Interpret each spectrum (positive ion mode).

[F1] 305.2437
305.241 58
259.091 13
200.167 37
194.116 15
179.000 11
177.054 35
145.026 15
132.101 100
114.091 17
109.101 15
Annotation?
The ion is C15H33N2O4+. A better scan would help confirm this. Elutes at 196 s.

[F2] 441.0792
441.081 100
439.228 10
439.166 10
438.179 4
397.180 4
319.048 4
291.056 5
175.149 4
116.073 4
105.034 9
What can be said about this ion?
No confident match or formula. Elutes at 191 s.

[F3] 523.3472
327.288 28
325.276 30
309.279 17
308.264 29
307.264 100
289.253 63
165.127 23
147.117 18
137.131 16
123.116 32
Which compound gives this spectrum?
By mass alone: 165.127 C11H17O+, 147.117 C11H15+, 123.116 C9H15+. Elutes at 193 s.

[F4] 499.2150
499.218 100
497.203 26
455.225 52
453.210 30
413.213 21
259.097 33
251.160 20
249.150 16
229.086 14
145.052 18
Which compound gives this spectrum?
Losses from the precursor: CO2 to 455.225, C3H2O3 to 413.213. Elutes at 191 s.

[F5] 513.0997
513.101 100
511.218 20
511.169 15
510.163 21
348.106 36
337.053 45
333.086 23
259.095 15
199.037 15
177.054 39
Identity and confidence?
The ion is C23H22NaO12+. Elutes at 193 s.

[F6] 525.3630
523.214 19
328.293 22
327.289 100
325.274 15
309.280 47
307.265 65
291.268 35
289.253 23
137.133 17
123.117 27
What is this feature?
C26H53O10+; most likely C26H52O10 as [M+H]+. No structure assigned. Much of the strong signal is not assigned to this ion. Elutes at 199 s.

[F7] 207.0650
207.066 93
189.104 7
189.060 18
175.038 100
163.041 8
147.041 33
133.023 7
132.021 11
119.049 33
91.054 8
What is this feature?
Losses from the precursor: CH4O to 175.038. By mass alone: 91.054 C7H7+. Elutes at 195 s.

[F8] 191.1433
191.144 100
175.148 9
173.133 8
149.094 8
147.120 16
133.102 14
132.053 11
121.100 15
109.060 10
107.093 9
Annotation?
Losses from the precursor: H2O to 173.133. Elutes at 198 s.

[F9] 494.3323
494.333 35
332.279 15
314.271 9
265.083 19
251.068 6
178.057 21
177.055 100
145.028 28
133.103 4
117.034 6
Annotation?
C24H48NO9+; most likely C24H47NO9 as [M+H]+. No structure assigned. Elutes at 201 s.
Peak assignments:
  494.333 precursor
  332.279 C18H38NO4+
  177.055 C10H9O3+
  145.028 C9H5O2+
  117.034 C8H5O+
Chance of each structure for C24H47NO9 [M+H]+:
  CC(O)C(CCCCCCCCCC1CCC(O)C(CO)N1)OC1OC(CO)C(O)C(O)C1O (in silico), p=0.12
  OCC1NC(CCCCCCCCCCCCCOC2OC(CO)C(O)C(O)C2O)C(O)C1O (in silico), p=0.04
  NC(CO)C(CCCCCCCCCCCCCCC(=O)O)OC1OC(CO)C(O)C(O)C1O, p=0.04
  not listed, p=0.80

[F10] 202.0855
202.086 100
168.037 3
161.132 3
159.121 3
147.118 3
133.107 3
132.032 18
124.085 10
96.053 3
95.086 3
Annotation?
Tentatively Simazine, CCN=c1nc(Cl)[nH]c(=NCC)[nH]1 (C7H12ClN5, [M+H]+). Elutes at 196 s.

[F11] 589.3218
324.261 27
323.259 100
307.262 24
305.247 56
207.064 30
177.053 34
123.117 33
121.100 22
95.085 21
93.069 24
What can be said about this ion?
C29H49O12+; most likely C29H48O12 as [M+H]+. No structure assigned. Elutes at 192 s.
Peak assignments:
  323.259 C20H35O3+
  307.262 C20H35O2+
  305.247 C20H33O2+
  207.064 C11H11O4+
  123.117 C9H15+
  95.085 C7H11+
  93.069 C7H9+

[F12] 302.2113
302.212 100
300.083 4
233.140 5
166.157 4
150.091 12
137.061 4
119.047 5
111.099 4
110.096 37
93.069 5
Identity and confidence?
Candidate ion formulas, none certain: C19H28NO2+ 0.44. By mass alone: 110.096 C7H12N+, 93.069 C7H9+. Elutes at 192 s.

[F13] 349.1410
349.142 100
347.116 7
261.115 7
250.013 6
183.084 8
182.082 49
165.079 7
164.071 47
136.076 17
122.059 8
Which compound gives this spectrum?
By mass alone: 136.076 C8H10NO+. Possible markers: 136.076 (tyrosine immonium). Elutes at 197 s.

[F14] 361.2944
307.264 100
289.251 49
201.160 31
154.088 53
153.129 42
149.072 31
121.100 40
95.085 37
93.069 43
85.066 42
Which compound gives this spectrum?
By mass alone: 95.085 C7H11+, 93.069 C7H9+. Elutes at 193 s.

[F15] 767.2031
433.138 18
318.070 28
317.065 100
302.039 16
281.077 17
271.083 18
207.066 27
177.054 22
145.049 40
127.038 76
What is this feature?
Tentative composition C34H39O20+. Elutes at 200 s.
Peak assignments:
  317.065 C16H13O7+
  177.054 C10H9O3+
  145.049 C6H9O4+
  127.038 C6H7O3+

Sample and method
Organism or sample type: Citrus sinensis
Instrument: maXis 4G
Preparation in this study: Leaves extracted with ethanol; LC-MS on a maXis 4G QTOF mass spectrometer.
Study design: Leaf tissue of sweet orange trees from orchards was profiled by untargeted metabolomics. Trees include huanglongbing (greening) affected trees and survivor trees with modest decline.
Material: leaf
Method: maXis 4G LC-MS
Extract: ethanol
Study: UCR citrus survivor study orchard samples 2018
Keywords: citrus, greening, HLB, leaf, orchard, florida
